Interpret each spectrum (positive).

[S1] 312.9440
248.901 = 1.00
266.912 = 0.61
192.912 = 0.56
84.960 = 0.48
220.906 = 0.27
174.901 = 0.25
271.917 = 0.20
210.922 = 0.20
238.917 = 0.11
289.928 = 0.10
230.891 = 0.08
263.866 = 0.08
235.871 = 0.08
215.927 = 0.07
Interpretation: Reads as inorganic or metal-containing ion. RT 251 s.

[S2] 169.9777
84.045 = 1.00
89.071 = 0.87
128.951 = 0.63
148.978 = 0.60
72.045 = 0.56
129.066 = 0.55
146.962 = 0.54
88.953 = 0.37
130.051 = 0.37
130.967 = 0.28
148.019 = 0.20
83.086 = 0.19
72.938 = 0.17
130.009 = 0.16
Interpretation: Likely iron adduct ion: FeC4H6N2O2+. RT 204 s.

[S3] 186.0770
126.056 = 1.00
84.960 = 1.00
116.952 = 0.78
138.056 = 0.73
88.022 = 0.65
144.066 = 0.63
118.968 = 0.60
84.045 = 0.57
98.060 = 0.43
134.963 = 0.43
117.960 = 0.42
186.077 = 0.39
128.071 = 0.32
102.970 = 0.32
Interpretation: Best ion formula, uncertain: C8H12NO4+. This scan alone may not settle the call. RT 197 s.
Annotated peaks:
84.045 = C4H6NO+
98.060 = C5H8NO+
126.056 = C6H8NO2+
128.071 = C6H10NO2+
138.056 = C7H8NO2+
144.066 = C6H10NO3+
186.077 = C8H12NO4+ (precursor)

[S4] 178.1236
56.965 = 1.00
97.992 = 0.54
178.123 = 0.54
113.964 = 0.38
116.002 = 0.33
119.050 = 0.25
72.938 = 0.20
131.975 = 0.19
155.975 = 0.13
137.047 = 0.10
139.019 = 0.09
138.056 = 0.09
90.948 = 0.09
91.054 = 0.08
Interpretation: Best ion formula, uncertain: C11H16NO+. This spectrum alone may not be enough to confirm it. Much of the strong signal is not assigned to this ion. RT 251 s.

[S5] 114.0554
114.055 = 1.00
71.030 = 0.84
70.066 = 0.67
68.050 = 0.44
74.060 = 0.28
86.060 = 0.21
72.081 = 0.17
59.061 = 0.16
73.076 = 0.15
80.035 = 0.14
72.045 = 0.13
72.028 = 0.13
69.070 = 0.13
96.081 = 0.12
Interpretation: Ion formula C5H8NO2+; adduct and structure open. Possibly formed in the source. RT 253 s.
Annotated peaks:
68.050 = C4H6N+
70.066 = C4H8N+
72.045 = C3H6NO+
86.060 = C4H8NO+
114.055 = C5H8NO2+ (precursor)

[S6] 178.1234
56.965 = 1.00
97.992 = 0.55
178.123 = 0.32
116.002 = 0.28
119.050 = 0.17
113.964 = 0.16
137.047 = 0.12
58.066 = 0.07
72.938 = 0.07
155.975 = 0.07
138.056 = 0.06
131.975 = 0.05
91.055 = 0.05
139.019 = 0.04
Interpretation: Best ion formula, uncertain: C11H16NO+. This spectrum alone may not be enough to confirm it. Much of the strong signal is not assigned to this ion. RT 196 s.

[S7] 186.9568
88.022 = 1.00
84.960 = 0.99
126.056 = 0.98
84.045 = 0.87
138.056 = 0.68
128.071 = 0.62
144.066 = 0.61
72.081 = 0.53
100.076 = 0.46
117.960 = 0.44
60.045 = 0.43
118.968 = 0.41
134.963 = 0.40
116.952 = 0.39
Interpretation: Unknown. RT 169 s.

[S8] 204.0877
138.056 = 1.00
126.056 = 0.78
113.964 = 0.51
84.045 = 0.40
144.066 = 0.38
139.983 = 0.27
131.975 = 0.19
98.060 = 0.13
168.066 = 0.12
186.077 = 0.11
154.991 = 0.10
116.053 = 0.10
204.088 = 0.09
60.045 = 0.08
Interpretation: [M+H-H2O]+ of C8H15NO6; a weak lead is N-acetylglucosamine, CC(=O)NC1C(O)OC(CO)C(O)C1O or something close to it. Likely class: Organooxygen compounds. RT 250 s.
Annotated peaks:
60.045 = C2H6NO+
84.045 = C4H6NO+
98.060 = C5H8NO+
126.056 = C6H8NO2+
138.056 = C7H8NO2+
144.066 = C6H10NO3+
168.066 = C8H10NO3+
186.077 = C8H12NO4+
204.088 = C8H14NO5+ (precursor)
Structure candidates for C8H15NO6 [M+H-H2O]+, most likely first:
N-acetylglucosamine, CC(=O)NC1C(O)OC(CO)C(O)C1O, p=0.49
N-Acetyl-D-Mannosamine, CC(=O)NC(C=O)C(O)C(O)C(O)CO, p=0.05
none of these, p=0.46

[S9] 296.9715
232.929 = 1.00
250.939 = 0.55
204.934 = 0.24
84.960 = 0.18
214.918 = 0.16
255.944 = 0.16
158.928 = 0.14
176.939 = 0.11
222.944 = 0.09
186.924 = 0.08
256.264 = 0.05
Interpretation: Reads as inorganic or metal-containing ion. RT 220 s.

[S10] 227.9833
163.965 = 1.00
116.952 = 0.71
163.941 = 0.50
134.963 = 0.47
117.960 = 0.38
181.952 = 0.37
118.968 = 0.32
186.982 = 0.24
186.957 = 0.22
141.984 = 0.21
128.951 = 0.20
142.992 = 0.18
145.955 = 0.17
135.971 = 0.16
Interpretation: Reads as inorganic or metal-containing ion. RT 256 s.

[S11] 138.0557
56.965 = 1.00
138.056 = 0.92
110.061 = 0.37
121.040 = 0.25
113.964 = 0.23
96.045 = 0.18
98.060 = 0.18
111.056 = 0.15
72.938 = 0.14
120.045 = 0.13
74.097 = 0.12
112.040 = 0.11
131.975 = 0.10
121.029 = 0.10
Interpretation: Best ion formula, uncertain: C7H8NO2+. RT 194 s.

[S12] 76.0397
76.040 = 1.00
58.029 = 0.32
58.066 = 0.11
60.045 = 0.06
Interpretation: Likely formula C2H5NO2 ([M+H]+, ion C2H6NO2+). RT 201 s.
Annotated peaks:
58.029 = C2H4NO+
76.040 = C2H6NO2+ (precursor)
Structure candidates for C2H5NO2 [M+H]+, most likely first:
Glycine, NCC(=O)O, p=0.45
none of these, p=0.55

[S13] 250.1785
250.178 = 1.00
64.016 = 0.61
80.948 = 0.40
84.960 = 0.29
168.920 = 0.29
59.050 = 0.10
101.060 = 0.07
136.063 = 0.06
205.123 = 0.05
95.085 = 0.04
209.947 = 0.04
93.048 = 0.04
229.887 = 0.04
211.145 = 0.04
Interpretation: Ion formula C13H25NNaO2+; adduct and structure open. Another ion of the same compound would help confirm this. RT 244 s.

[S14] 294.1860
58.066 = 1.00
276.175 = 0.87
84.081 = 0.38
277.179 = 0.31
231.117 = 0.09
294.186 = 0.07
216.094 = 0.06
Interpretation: Tentatively E-10-Hydroxyamitriptyline, CN(C)CCC=C1c2ccccc2CC(O)c2ccccc21 (C20H23NO, [M+H]+). RT 205 s.
Annotated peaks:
58.066 = C3H8N+
84.081 = C5H10N+
231.117 = C18H15+
276.175 = C20H22N+
294.186 = C20H24NO+ (precursor)
Structure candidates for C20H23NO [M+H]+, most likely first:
E-10-Hydroxyamitriptyline, CN(C)CCC=C1c2ccccc2CC(O)c2ccccc21, p=0.69
CN(C)CCCC1(O)c2ccccc2C=Cc2ccccc21, p=0.07
none of these, p=0.24

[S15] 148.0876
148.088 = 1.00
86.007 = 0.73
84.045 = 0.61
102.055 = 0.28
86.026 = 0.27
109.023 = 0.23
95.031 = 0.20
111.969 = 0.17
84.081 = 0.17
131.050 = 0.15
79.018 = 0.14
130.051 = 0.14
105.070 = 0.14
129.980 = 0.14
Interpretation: Best ion formula, uncertain: C8H10N3+. This spectrum alone may not be enough to confirm it. Much of the strong signal is not assigned to this ion. RT 203 s.

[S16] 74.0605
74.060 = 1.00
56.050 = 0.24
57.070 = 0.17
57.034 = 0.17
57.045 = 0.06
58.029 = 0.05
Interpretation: Likely formula C3H7NO ([M+H]+, ion C3H8NO+). RT 253 s.
Annotated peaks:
56.050 = C3H6N+
57.034 = C3H5O+
58.029 = C2H4NO+
74.060 = C3H8NO+ (precursor)
Structure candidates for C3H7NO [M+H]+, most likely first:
Aminoacetone, CC(=O)CN, p=0.23
Acetone oxime, CC(C)=NO, p=0.06
N-Methylacetamide, CNC(C)=O, p=0.03
3-Aminopropanal, NCCC=O, p=0.03
none of these, p=0.65

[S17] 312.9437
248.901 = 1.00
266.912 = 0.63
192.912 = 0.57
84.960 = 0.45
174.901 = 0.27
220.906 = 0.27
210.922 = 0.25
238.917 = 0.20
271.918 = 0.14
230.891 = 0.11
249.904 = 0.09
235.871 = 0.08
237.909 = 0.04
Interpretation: Reads as inorganic or metal-containing ion. RT 186 s.

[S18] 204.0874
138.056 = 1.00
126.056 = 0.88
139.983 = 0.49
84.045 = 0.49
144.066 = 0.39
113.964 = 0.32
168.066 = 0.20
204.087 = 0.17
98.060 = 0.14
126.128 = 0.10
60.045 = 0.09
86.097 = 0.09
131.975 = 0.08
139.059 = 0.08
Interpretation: Likely N-acetylglucosamine, CC(=O)NC1C(O)OC(CO)C(O)C1O or a close isomer (C8H15NO6, [M+H-H2O]+). RT 204 s.
Annotated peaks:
60.045 = C2H6NO+
84.045 = C4H6NO+
86.097 = C5H12N+
98.060 = C5H8NO+
126.056 = C6H8NO2+
138.056 = C7H8NO2+
144.066 = C6H10NO3+
168.066 = C8H10NO3+
204.087 = C8H14NO5+ (precursor)
Structure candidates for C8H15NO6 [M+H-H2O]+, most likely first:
N-acetylglucosamine, CC(=O)NC1C(O)OC(CO)C(O)C1O, p=0.33
N-Acetyl-D-Mannosamine, CC(=O)NC(C=O)C(O)C(O)C(O)CO, p=0.05
none of these, p=0.62

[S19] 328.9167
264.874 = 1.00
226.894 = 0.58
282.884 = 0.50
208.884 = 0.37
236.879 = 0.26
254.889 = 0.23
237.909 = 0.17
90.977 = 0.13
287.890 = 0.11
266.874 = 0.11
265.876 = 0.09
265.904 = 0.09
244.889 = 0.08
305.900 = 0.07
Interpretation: Reads as inorganic or metal-containing ion. RT 246 s.

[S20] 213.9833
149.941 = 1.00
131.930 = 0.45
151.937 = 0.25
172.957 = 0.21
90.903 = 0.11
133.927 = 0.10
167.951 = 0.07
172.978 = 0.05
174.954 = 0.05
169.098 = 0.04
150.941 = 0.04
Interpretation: Reads as inorganic or metal-containing ion. RT 209 s.

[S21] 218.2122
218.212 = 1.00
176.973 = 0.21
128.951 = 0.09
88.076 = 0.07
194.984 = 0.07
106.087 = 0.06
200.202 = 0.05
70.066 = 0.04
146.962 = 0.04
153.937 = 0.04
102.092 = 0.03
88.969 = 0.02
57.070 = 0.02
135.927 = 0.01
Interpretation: Ion formula C12H28NO2+; adduct and structure open. RT 170 s.

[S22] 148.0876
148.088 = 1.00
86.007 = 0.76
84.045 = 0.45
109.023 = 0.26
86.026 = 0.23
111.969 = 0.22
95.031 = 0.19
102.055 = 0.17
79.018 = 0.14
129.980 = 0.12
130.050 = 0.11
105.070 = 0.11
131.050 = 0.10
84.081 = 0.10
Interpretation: Best ion formula, uncertain: C8H10N3+. This spectrum alone may not be enough to confirm it. Much of the strong signal is not assigned to this ion. RT 247 s.

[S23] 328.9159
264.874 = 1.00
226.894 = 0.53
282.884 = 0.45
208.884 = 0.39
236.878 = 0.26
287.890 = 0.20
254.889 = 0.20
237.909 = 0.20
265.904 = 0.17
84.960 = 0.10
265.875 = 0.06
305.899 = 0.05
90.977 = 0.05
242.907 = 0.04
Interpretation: Reads as inorganic or metal-containing ion. RT 174 s.

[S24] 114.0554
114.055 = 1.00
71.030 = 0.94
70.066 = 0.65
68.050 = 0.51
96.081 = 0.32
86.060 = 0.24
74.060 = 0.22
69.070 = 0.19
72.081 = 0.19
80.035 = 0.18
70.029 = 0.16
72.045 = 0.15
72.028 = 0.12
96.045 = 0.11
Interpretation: Best ion formula, uncertain: C5H8NO2+. This spectrum alone may not be enough to confirm it. RT 187 s.
Annotated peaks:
68.050 = C4H6N+
70.029 = C3H4NO+
70.066 = C4H8N+
72.045 = C3H6NO+
86.060 = C4H8NO+
96.045 = C5H6NO+
114.055 = C5H8NO2+ (precursor)

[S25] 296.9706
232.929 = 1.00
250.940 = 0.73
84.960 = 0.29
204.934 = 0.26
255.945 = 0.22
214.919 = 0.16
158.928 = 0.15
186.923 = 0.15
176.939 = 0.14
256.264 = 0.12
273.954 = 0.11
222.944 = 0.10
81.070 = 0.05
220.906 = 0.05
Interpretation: Reads as inorganic or metal-containing ion. RT 261 s.

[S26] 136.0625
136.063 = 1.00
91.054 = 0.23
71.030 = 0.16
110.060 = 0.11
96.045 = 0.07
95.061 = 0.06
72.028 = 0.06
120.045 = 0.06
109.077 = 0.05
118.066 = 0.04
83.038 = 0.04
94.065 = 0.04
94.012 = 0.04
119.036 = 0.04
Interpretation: Best ion formula, uncertain: C5H6N5+. RT 230 s.

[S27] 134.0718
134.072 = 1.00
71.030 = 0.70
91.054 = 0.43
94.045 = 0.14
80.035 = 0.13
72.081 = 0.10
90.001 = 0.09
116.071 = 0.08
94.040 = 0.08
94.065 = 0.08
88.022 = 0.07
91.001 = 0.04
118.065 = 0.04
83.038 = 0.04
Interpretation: Best ion formula, uncertain: C7H8N3+. This spectrum alone may not be enough to confirm it. RT 214 s.

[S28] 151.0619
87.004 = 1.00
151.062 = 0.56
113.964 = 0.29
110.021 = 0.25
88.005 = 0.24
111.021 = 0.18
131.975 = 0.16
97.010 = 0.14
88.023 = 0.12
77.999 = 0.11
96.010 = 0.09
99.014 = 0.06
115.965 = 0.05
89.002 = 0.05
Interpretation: Best ion formula, uncertain: C5H12NO2S+. What was isolated is the M+1 isotope of that ion. RT 237 s.

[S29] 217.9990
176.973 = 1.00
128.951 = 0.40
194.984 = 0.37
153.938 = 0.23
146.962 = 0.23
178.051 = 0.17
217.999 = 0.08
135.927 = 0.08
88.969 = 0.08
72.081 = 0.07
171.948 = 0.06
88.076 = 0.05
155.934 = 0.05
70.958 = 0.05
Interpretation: Reads as inorganic or metal-containing ion. RT 193 s.

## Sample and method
Instrument: Q Exactive
This injection: method: blank injection; run type: blank
Data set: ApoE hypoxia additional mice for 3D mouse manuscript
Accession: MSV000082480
